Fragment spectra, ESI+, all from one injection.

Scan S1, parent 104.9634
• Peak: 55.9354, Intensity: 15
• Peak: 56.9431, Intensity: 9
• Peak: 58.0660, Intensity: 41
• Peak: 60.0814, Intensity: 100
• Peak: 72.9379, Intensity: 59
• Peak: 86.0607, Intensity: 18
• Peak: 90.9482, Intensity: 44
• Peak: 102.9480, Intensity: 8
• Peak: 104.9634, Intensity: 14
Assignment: Likely iron adduct ion: FeCH5O2+. RT 1378 s. Collision energy 30.

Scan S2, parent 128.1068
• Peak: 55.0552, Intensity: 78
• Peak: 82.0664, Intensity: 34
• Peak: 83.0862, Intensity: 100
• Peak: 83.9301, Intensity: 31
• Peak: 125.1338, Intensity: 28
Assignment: Ion C7H14NO+, likely [M+H]+ of C7H13NO; structure open. RT 1384 s. Collision energy 30.
Chance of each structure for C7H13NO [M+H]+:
N-Cyclohexylformamide, O=CNC1CCCCC1, p=0.48
Cyclohexanecarboxamide, NC(=O)C1CCCCC1, p=0.06
not listed, p=0.46
Fragment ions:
55.0552 C4H7+
82.0664 C5H8N+
83.0862 C6H11+

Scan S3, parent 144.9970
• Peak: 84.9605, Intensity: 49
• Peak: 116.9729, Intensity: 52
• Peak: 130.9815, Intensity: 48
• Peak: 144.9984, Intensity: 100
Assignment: Likely inorganic or metal-containing ion. A better scan would help confirm this. RT 1381 s. Collision energy 30.

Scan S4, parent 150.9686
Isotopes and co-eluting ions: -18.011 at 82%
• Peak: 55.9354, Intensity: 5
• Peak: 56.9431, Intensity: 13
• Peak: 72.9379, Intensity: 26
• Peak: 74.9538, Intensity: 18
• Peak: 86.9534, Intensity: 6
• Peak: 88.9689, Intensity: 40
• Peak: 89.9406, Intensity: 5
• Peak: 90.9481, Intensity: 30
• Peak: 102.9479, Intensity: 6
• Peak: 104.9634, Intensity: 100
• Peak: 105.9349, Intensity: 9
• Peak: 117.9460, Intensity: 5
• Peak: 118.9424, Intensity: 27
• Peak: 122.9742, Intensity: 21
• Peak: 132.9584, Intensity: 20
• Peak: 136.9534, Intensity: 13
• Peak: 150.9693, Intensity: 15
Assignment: Likely inorganic or metal-containing ion. RT 1384 s. Collision energy 30.

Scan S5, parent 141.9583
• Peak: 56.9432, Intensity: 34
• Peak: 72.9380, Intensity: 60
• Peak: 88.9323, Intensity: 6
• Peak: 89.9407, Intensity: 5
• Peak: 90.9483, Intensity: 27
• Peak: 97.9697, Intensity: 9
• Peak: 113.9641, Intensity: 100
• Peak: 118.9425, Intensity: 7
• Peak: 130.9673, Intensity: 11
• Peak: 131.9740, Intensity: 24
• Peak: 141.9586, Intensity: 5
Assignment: Likely inorganic or metal-containing ion. RT 1386 s. Collision energy 30.

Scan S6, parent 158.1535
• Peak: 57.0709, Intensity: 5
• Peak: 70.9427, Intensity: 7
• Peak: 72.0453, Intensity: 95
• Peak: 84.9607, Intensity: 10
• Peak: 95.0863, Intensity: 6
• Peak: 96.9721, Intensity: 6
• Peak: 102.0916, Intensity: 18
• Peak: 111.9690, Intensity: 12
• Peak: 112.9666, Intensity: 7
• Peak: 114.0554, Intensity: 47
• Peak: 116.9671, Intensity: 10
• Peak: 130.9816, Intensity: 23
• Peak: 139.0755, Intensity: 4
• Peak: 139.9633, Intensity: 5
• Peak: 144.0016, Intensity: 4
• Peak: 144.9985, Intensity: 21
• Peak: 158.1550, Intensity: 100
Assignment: Ion C9H20NO+, likely [M+H]+ of C9H19NO; structure open. RT 1383 s. Collision energy 30.

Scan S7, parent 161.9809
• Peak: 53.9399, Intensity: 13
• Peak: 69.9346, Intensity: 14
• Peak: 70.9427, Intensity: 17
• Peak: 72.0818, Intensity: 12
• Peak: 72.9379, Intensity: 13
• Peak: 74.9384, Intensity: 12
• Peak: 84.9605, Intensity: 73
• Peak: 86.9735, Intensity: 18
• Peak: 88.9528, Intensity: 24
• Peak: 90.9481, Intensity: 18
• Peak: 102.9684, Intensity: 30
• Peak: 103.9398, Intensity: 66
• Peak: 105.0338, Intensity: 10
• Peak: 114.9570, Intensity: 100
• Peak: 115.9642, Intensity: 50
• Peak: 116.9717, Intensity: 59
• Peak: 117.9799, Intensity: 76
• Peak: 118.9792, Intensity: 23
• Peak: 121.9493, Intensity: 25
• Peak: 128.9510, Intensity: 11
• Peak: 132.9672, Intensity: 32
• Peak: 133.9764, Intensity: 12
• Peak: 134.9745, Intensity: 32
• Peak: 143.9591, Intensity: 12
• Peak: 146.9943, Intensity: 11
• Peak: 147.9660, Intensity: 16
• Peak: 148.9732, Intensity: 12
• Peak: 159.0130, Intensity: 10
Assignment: Likely inorganic or metal-containing ion. RT 1379 s. Collision energy 30.

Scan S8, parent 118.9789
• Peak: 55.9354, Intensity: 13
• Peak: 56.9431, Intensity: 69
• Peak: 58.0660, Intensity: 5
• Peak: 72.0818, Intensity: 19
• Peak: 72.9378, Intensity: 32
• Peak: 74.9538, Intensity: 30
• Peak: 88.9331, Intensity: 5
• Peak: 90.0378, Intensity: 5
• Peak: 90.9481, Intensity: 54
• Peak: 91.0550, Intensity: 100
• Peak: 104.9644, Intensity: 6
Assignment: Likely inorganic or metal-containing ion. RT 1387 s. Collision energy 30.

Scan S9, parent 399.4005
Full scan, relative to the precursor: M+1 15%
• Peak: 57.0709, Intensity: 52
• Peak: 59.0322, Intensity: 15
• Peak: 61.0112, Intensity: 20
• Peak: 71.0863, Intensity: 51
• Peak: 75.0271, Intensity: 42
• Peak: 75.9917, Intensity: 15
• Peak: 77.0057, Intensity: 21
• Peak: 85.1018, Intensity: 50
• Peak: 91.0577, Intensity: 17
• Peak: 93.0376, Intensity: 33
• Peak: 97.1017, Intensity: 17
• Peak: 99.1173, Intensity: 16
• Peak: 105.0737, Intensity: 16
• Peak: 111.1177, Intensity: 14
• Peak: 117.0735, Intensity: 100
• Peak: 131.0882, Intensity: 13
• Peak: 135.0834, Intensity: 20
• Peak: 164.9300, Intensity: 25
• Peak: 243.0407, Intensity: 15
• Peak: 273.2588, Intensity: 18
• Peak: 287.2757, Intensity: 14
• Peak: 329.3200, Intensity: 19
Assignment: Low-mass fragments fit 111.1177 C8H15+, 99.1173 C7H15+, 97.1017 C7H13+, 85.1018 C6H13+, 71.0863 C5H11+. RT 1377 s. Collision energy 30.

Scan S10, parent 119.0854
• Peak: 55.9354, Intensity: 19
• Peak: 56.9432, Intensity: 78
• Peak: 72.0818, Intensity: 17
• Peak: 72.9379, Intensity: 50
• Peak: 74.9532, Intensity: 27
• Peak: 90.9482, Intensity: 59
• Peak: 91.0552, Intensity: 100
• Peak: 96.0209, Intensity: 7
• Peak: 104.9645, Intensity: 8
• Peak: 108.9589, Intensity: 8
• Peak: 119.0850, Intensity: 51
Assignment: The ion is C9H11+. Possibly formed in the source. Much of the strong signal is not assigned to this ion. The spectrum may be mixed. RT 1377 s. Collision energy 30.

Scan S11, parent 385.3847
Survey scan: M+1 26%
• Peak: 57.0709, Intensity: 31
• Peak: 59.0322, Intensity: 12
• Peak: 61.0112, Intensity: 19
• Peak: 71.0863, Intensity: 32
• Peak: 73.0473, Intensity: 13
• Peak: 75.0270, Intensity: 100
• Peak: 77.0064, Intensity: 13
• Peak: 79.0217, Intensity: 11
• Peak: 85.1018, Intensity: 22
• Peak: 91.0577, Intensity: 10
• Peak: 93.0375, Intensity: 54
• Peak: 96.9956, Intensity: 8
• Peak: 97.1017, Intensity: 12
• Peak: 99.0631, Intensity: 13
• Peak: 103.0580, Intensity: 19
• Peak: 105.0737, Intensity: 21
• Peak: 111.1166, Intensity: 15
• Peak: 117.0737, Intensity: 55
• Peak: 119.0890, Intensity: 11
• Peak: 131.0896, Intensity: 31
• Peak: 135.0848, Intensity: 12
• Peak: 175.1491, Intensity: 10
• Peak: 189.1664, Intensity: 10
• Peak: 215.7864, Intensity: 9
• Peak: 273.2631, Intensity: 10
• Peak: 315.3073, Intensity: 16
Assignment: Low-mass fragments fit 97.1017 C7H13+, 85.1018 C6H13+, 71.0863 C5H11+. RT 1385 s. Collision energy 30.

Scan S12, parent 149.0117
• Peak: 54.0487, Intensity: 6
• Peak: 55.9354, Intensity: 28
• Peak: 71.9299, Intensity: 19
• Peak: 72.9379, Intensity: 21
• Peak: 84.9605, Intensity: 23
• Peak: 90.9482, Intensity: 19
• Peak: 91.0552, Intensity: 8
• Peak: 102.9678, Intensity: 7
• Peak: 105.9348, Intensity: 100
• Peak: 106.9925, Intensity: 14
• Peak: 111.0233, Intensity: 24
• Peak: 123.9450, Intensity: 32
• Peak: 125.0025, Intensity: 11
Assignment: Likely inorganic or metal-containing ion. RT 1379 s. Collision energy 30.

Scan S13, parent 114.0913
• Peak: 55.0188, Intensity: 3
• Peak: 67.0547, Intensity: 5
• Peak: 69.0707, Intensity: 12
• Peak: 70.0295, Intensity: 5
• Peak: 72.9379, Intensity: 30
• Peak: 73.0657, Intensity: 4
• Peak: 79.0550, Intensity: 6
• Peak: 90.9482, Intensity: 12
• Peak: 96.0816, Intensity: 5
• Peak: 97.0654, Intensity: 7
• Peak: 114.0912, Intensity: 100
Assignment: The ion is C6H12NO+. The spectrum may be mixed. RT 1384 s. Collision energy 30.
Fragment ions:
55.0188 C3H3O+
67.0547 C5H7+
69.0707 C5H9+
70.0295 C3H4NO+
73.0657 C4H9O+
79.0550 C6H7+
96.0816 C6H10N+
97.0654 C6H9O+
114.0912 C6H12NO+ (precursor)

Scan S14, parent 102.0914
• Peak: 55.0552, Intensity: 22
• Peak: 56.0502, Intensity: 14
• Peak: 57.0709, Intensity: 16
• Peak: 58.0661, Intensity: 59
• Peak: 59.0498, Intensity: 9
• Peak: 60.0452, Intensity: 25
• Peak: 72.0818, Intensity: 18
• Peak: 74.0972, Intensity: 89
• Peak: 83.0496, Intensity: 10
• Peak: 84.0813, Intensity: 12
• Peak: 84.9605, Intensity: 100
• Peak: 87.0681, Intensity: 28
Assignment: Best ion formula, uncertain: C5H12NO+. RT 1380 s. Collision energy 30.
Fragment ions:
55.0552 C4H7+
56.0502 C3H6N+
57.0709 C4H9+
58.0661 C3H8N+
59.0498 C3H7O+
60.0452 C2H6NO+
72.0818 C4H10N+
74.0972 C4H12N+
84.0813 C5H10N+

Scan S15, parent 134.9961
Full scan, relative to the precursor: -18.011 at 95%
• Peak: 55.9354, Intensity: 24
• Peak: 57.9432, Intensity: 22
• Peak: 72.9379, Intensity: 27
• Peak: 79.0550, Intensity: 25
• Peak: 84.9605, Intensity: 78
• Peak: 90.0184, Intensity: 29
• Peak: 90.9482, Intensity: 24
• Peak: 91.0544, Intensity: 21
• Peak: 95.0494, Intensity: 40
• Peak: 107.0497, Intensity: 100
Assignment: Not annotated. RT 1382 s. Collision energy 30.

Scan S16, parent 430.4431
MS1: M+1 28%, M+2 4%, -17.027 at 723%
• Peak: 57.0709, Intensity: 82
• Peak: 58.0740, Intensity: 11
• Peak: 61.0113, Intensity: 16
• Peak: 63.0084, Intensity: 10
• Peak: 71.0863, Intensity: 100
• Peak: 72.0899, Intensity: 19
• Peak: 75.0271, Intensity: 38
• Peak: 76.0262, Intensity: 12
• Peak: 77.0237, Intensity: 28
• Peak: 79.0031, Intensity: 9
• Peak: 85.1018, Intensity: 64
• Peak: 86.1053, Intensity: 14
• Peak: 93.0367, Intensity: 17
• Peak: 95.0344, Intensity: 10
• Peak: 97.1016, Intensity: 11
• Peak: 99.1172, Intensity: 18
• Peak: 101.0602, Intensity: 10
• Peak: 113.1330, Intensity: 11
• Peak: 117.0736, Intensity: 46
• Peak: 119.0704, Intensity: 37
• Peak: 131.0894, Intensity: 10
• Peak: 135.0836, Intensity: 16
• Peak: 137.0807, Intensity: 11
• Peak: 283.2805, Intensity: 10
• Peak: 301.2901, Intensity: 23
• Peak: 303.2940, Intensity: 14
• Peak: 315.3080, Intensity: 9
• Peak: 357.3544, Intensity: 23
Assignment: Low-mass fragments fit 119.0704 C5H11O3+, 113.1330 C8H17+, 101.0602 C5H9O2+, 99.1172 C7H15+, 97.1016 C7H13+, 85.1018 C6H13+, 77.0237 C2H5O3+, 71.0863 C5H11+. RT 1382 s. Collision energy 30.

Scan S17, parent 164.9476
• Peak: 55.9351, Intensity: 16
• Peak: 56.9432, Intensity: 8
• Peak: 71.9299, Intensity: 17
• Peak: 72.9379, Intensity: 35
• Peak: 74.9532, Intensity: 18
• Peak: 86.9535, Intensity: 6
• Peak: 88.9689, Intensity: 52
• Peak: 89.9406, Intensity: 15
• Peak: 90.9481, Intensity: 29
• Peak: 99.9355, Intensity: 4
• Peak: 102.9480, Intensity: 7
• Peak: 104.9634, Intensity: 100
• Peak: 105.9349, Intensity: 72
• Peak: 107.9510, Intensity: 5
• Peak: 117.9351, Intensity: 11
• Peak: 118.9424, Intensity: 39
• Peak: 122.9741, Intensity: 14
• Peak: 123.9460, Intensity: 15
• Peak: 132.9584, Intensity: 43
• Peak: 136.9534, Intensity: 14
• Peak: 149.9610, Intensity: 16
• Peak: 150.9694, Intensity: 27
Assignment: Likely iron adduct ion: FeC2H5O5+. RT 1378 s. Collision energy 30.

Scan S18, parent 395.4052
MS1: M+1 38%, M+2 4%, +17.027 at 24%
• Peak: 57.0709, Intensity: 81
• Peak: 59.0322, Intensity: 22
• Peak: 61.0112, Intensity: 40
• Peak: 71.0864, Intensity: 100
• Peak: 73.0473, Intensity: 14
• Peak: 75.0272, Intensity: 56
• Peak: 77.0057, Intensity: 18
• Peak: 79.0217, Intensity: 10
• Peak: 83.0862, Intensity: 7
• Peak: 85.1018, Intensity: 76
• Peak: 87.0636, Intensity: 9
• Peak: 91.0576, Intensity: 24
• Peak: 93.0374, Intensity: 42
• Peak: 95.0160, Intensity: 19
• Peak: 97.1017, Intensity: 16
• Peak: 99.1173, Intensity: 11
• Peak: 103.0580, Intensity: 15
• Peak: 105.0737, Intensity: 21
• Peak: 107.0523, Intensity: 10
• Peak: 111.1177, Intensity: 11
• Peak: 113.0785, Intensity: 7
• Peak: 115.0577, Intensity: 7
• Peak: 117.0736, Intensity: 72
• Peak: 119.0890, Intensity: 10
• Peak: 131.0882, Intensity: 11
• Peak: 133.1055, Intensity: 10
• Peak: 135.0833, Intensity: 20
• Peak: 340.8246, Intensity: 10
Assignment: Low-mass fragments fit 111.1177 C8H15+, 99.1173 C7H15+, 97.1017 C7H13+, 85.1018 C6H13+, 83.0862 C6H11+, 71.0864 C5H11+. RT 1385 s. Collision energy 30.

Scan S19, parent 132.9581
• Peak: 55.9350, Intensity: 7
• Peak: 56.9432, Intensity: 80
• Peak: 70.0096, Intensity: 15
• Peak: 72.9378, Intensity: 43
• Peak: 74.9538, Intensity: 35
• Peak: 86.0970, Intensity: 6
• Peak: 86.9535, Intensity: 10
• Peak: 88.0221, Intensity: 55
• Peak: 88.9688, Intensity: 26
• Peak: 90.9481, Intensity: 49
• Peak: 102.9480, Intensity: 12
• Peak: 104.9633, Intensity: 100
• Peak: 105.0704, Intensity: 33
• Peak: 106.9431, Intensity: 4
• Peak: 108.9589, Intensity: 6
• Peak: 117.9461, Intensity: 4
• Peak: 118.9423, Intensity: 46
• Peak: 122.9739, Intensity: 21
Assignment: Likely inorganic or metal-containing ion. RT 1385 s. Collision energy 30.

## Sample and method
Sample origin: Homo sapiens
Instrument: Agilent 6545 QTOF
Genotype: control (empty vector)
Material: breast cancer cells
Strain: MDA-MB-231
Extract: 80% methanol
Sample: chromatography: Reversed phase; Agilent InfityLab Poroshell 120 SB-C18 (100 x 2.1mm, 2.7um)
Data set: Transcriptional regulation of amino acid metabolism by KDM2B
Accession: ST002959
